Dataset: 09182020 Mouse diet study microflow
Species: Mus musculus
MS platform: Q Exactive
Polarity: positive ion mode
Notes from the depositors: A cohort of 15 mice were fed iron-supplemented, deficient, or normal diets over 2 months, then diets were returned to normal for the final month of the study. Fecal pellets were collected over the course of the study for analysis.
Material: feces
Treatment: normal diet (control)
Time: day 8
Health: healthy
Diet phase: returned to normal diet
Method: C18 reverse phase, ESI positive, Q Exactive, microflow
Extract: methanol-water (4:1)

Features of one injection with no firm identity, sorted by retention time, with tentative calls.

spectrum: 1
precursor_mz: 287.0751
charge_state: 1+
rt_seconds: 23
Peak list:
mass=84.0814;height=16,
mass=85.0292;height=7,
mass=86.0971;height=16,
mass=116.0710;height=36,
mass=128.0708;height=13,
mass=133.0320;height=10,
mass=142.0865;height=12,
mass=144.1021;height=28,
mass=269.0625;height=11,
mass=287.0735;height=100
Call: Fragments with one fitting formula: 128.0708 C6H10NO2+, 116.0710 C5H10NO2+, 86.0971 C5H12N+, 84.0814 C5H10N+. Possible markers: 86.0971 (leucine or isoleucine immonium), 84.0814 (lysine or pipecolate immonium).

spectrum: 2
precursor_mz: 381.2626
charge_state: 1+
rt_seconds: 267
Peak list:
mass=81.0705;height=15 <C6H9+>,
mass=133.1013;height=14 <C10H13+>,
mass=159.1170;height=23 <C12H15+>,
mass=173.1327;height=12 <C13H17+>,
mass=235.1486;height=13,
mass=253.1950;height=59 <C19H25+ loss of C3H12O5>,
mass=271.2066;height=13 <C19H27O+ loss of C3H10O4>,
mass=309.2209;height=13,
mass=327.2318;height=100 <C22H31O2+ loss of 3 H2O>,
mass=345.2431;height=14 <C22H33O3+ loss of 2 H2O>
Call: Ion C22H37O5+, likely [M+H]+ of C22H36O5; structure open. Likely class: Steroids and steroid derivatives. Estimated probability 0.88.
Chance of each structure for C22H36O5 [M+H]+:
  0.29 Dinorhyocholic acid, CC(C(=O)O)C1CCC2C3C(O)C(O)C4CC(O)CCC4(C)C3CCC12C
  0.07 Dinoravicholic acid, CC(C(=O)O)C1C(O)CC2C3C(O)CC4CC(O)CCC4(C)C3CCC21C
  0.64 other

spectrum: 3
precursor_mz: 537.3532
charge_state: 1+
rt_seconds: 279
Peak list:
mass=84.0449;height=17 <C4H6NO+>,
mass=129.0660;height=52 <C5H9N2O2+>,
mass=130.0501;height=60 <C5H8NO3+>,
mass=147.0765;height=88 <C5H11N2O3+>,
mass=209.1324;height=17 <C16H17+>,
mass=319.2428;height=44,
mass=337.2528;height=100,
mass=483.3222;height=97 <C29H43N2O4+ loss of 3 H2O>,
mass=501.3314;height=40,
mass=519.3427;height=21 <C29H47N2O6+ loss of H2O>
Call: Ion C29H49N2O7+, likely [M+H]+ of C29H48N2O7; structure open. Likely class: Steroids and steroid derivatives. Estimated probability 0.95.
Chance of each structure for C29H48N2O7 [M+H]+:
  0.22 Gln-CA, CC(CCC(=O)NC(CCC(N)=O)C(=O)O)C1CCC2C3C(O)CC4CC(O)CCC4(C)C3CC(O)C12C
  0.04 CC(CCC(=O)C(N)(CCC(N)=O)C(=O)O)C1CCC2C3C(O)CC4CC(O)CCC4(C)C3CC(O)C12C
  0.74 other

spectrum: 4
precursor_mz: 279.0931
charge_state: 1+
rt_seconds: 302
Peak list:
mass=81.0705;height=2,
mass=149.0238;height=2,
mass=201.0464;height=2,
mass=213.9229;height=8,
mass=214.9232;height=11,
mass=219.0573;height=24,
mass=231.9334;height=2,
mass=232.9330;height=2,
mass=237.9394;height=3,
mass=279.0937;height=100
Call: Best ion formula, uncertain: C18H16OP+.

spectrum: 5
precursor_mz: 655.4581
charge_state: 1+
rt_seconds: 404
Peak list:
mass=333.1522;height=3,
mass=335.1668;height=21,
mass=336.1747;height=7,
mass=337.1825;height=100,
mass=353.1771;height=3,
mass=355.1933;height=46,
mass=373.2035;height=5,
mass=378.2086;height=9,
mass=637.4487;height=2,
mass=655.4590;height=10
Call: Ranked ion formulas (unconfirmed): C41H59N4O3+ (93% of fragment height).

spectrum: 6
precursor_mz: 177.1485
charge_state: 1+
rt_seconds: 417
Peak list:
mass=85.0654;height=100 <C5H9O+ loss of C4H12O2>,
mass=102.0227;height=4,
mass=126.9556;height=10,
mass=128.9507;height=5,
mass=144.9669;height=5,
mass=149.0236;height=13,
mass=153.9370;height=8,
mass=159.1186;height=4
Call: Ion C9H21O3+, likely [M+H]+ of C9H20O3; structure open. Estimated probability 0.85.

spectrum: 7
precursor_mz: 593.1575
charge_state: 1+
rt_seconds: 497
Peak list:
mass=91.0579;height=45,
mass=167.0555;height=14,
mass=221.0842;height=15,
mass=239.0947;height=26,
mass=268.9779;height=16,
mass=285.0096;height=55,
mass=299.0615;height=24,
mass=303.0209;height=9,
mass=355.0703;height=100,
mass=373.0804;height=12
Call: Reads as siloxane background ion. Estimated probability 0.95.
